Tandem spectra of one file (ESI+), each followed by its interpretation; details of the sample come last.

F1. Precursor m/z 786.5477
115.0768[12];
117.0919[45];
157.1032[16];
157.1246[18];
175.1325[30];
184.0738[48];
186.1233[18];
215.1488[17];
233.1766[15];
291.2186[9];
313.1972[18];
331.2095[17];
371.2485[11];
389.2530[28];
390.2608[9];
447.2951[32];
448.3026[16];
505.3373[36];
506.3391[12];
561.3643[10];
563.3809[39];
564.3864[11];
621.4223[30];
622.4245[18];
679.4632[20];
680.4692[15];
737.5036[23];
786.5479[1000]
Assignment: Ion formula probably C44H78NNaO7P+. Another ion of the same compound would help confirm this. Retention 9.6 min.

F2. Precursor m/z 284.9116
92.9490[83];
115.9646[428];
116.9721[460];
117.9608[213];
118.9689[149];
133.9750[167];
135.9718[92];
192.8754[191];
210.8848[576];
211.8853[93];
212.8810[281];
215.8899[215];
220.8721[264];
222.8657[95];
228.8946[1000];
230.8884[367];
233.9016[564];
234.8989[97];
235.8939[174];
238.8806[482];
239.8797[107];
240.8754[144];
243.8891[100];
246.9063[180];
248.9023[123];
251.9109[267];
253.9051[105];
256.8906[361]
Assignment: Reads as inorganic or metal-containing ion. Retention 10.4 min.

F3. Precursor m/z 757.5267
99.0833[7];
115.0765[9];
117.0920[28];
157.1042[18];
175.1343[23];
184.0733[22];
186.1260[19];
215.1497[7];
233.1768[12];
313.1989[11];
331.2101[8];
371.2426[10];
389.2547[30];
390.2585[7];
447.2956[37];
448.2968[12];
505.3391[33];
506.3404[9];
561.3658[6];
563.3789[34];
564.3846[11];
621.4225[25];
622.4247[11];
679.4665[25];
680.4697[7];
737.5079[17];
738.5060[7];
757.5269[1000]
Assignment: Ion formula probably C42H75N2NaO6P+. Another ion of the same compound would help confirm this. Retention 9.4 min.

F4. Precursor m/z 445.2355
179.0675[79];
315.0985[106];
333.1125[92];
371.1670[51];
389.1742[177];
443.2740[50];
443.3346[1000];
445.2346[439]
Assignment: Losses from the precursor: C4H8 to 389.1742. Ion formula C20H39NaO7P+; adduct and structure open. Another ion of the same compound would help confirm this. Some main peaks are unassigned, so the spectrum may be mixed. Retention 9.9 min.

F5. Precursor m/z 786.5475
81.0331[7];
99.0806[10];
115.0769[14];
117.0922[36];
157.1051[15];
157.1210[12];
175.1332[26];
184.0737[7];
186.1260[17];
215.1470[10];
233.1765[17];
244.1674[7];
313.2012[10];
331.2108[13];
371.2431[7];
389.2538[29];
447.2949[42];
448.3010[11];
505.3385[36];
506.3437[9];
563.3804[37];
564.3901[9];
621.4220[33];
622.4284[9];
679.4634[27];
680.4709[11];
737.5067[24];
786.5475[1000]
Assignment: Ion formula probably C44H78NNaO7P+. Another ion of the same compound would help confirm this. Retention 9.6 min.

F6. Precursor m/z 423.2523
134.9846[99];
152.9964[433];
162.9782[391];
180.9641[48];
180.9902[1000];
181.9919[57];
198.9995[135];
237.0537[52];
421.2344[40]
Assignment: Tentatively dibutyl 2-dibutoxyphosphorylbutanedioate, CCCCOC(=O)CC(C(=O)OCCCC)P(=O)(OCCCC)OCCCC (C20H39O7P, [M+H]+). A better scan would help confirm this. Retention 11.0 min.
Structure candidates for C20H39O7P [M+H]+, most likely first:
  dibutyl 2-dibutoxyphosphorylbutanedioate, CCCCOC(=O)CC(C(=O)OCCCC)P(=O)(OCCCC)OCCCC 0.57
  none of these 0.43

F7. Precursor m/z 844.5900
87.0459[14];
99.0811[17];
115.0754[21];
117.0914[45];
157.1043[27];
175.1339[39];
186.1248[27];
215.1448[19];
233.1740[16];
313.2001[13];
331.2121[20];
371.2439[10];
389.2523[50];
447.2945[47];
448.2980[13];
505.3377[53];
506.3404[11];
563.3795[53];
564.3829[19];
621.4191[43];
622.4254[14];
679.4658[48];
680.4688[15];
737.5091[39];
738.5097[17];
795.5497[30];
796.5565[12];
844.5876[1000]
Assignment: By mass alone: 87.0459 C4H7O2+. No formula scored well. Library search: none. Retention 10.1 min.

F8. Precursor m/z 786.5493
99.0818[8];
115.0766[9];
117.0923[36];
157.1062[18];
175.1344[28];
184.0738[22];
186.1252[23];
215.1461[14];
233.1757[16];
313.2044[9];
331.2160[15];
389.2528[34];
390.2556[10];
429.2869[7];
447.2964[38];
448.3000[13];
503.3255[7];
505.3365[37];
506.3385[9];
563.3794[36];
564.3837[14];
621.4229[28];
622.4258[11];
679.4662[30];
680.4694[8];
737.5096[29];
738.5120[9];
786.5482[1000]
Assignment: Ion formula probably C44H78NNaO7P+. Another ion of the same compound would help confirm this. Retention 9.6 min.

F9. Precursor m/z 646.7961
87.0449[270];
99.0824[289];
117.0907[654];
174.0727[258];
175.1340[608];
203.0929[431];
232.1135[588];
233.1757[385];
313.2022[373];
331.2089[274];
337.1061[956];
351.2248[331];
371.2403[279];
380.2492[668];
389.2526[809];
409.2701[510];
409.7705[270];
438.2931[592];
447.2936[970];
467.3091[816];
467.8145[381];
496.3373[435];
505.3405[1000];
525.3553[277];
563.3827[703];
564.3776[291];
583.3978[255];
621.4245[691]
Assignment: By mass alone: 99.0824 C6H11O+, 87.0449 C4H7O2+. No formula scored well. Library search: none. Retention 10.9 min.

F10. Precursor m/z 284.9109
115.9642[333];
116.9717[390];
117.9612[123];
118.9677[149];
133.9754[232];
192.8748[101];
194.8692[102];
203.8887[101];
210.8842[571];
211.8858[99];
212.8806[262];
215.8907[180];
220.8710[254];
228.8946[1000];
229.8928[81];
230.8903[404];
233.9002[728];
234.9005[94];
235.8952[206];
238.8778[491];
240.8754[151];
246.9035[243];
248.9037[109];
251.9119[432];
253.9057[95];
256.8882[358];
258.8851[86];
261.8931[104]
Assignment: Reads as inorganic or metal-containing ion. Retention 10.9 min.

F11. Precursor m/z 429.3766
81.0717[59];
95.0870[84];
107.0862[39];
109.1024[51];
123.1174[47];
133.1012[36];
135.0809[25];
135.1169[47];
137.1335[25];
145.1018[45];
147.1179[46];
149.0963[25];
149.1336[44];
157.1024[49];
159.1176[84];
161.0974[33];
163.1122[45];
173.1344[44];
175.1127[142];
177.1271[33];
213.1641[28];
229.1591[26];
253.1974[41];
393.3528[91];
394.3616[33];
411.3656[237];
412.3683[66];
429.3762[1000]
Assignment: Losses from the precursor: H2O to 411.3656, 2 H2O to 393.3528. Tentatively CCC(CCC(C)C1CCC2C3C(=O)C=C4CC(O)CCC4(C)C3CCC12C)C(C)C or a related isomer (C29H48O2, [M+H]+). Likely class: Steroids and steroid derivatives. Retention 9.4 min.
Structure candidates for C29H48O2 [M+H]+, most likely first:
  CCC(CCC(C)C1CCC2C3C(=O)C=C4CC(O)CCC4(C)C3CCC12C)C(C)C 0.24
  6alpha-hydroxystigmast-4-en-3-one, CCC(CCC(C)C1CCC2C3CC(O)C4=CC(=O)CCC4(C)C3CCC12C)C(C)C 0.10
  CCC(CCC(C)C1CCC2C3C(C=O)=C4CC(O)CCC4(C)C3CCC12C)C(C)C 0.05
  none of these 0.61

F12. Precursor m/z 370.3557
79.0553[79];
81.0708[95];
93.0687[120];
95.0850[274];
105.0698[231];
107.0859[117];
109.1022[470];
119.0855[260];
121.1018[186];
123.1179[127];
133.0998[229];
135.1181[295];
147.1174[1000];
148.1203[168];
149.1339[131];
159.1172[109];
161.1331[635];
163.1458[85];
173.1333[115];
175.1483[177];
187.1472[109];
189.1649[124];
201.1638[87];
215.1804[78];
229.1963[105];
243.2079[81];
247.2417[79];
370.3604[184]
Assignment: By mass alone: 149.1339 C11H17+, 135.1181 C10H15+, 123.1179 C9H15+, 109.1022 C8H13+, 81.0708 C6H9+. No formula scored well. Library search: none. Retention 10.5 min.

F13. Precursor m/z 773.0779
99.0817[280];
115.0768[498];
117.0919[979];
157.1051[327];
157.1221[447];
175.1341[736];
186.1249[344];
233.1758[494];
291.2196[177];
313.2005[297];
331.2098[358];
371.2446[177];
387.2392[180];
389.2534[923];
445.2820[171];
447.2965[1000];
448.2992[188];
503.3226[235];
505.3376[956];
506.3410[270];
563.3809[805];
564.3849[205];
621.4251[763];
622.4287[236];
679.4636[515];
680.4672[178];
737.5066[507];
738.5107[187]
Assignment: No formula scored well. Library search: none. Retention 9.6 min.

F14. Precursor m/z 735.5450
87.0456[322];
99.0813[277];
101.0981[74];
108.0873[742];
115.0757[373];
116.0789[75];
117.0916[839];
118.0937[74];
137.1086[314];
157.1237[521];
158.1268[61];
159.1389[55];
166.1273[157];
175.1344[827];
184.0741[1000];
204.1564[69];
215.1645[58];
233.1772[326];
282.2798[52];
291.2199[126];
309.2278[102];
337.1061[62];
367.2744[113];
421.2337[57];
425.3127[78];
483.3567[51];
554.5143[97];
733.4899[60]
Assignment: Ion formula probably C42H76N2O6P+. A better scan would help confirm this. Retention 9.4 min.

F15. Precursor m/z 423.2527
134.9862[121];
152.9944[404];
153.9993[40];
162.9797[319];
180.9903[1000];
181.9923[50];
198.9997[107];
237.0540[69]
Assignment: Likely formula C20H39O7P ([M+H]+, ion C20H40O7P+). A better scan would help confirm this. Retention 10.5 min.
Structure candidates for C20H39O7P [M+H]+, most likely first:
  dibutyl 2-dibutoxyphosphorylbutanedioate, CCCCOC(=O)CC(C(=O)OCCCC)P(=O)(OCCCC)OCCCC 0.30
  (1,4-dioctoxy-1,4-dioxobutan-2-yl)phosphonic acid, CCCCCCCCOC(=O)CC(C(=O)OCCCCCCCC)P(=O)(O)O 0.11
  none of these 0.59

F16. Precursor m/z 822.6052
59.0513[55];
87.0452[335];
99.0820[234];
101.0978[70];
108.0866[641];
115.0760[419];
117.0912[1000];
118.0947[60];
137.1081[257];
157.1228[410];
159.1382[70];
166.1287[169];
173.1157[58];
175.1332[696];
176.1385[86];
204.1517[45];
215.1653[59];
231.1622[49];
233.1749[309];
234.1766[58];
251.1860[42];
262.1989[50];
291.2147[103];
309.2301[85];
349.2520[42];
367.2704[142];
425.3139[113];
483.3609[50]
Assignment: By mass alone: 137.1081 C8H13N2+, 87.0452 C4H7O2+. No formula scored well. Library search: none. Retention 10.0 min.

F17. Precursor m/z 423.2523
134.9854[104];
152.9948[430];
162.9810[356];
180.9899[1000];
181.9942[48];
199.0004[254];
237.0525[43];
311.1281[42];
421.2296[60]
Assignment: Likely formula C20H39O7P ([M+H]+, ion C20H40O7P+). A better scan would help confirm this. Retention 10.3 min.
Structure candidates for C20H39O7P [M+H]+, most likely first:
  dibutyl 2-dibutoxyphosphorylbutanedioate, CCCCOC(=O)CC(C(=O)OCCCC)P(=O)(OCCCC)OCCCC 0.30
  (1,4-dioctoxy-1,4-dioxobutan-2-yl)phosphonic acid, CCCCCCCCOC(=O)CC(C(=O)OCCCCCCCC)P(=O)(O)O 0.11
  none of these 0.59

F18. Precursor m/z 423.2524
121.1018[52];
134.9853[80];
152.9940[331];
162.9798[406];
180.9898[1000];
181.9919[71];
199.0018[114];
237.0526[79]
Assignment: Likely formula C20H39O7P ([M+H]+, ion C20H40O7P+). A better scan would help confirm this. Retention 10.5 min.
Structure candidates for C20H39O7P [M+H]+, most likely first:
  dibutyl 2-dibutoxyphosphorylbutanedioate, CCCCOC(=O)CC(C(=O)OCCCC)P(=O)(OCCCC)OCCCC 0.26
  (1,4-dioctoxy-1,4-dioxobutan-2-yl)phosphonic acid, CCCCCCCCOC(=O)CC(C(=O)OCCCCCCCC)P(=O)(O)O 0.10
  none of these 0.64

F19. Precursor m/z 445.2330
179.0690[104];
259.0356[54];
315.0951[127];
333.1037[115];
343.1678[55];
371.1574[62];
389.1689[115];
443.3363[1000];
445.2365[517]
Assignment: Losses from the precursor: C4H8 to 389.1689. Ion formula probably C20H39NaO7P+. Retention 10.2 min.

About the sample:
Sample origin: Homo sapiens
Mass spectrometer: maXis
Preparation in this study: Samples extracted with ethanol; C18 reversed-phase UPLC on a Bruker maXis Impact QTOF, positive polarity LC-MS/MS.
Material: feces
Method: C18 RP-UPLC maXis Impact positive mode
Clinical group: healthy late preterm infant
Keywords: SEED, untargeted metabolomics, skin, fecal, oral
